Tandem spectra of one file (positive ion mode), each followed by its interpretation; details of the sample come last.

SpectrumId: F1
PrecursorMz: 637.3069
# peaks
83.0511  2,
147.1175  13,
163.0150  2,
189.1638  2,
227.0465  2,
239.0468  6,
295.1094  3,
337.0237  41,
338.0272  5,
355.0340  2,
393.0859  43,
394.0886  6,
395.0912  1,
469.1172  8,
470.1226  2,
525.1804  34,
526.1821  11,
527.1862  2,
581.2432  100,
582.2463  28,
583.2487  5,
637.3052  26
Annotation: Ion formula probably C33H51O8P2+. Retention 8.5 min.
Assigned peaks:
- 637.3052 C33H51O8P2+ precursor
- 581.2432 C29H43O8P2+ (loss of C4H8)
- 525.1804 C25H35O8P2+ (loss of C8H16)
- 469.1172 C21H27O8P2+ (loss of C12H24)
- 393.0859 C15H23O8P2+
- 147.1175 C11H15+

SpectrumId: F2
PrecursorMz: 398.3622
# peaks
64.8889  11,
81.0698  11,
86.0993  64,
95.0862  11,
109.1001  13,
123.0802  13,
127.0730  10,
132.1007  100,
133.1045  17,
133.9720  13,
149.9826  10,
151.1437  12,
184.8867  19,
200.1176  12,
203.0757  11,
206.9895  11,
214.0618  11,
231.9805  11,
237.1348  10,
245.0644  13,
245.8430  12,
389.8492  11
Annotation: [M+H]+ of C24H47NO3; a weak lead is 4-methyl-2-(octadecanoylamino)pentanoic acid, CCCCCCCCCCCCCCCCCC(=O)NC(CC(C)C)C(=O)O or something close to it. Much of the strong signal is not assigned to this ion. Retention 8.8 min.

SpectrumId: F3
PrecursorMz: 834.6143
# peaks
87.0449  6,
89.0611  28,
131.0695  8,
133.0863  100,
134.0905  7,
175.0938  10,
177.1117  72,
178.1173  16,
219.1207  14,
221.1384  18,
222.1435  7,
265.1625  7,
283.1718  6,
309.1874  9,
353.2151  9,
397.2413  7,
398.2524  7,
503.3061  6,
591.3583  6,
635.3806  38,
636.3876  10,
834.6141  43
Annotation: Fragments with one fitting formula: 89.0611 C4H9O2+, 87.0449 C4H7O2+. Commonly read as 89.0611 (polyethylene glycol unit), though other structures fit. Retention 8.1 min.

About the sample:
Species: Staphylococcus aureus
MS platform: maxis
Preparation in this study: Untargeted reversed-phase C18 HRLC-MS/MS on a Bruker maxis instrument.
Study design: Untargeted metabolomics of two growth media, cation-adjusted Mueller-Hinton broth and RPMI, each with or without Staphylococcus aureus. The design compares culture against medium-only controls in each medium.
Medium: RPMI
Dataset: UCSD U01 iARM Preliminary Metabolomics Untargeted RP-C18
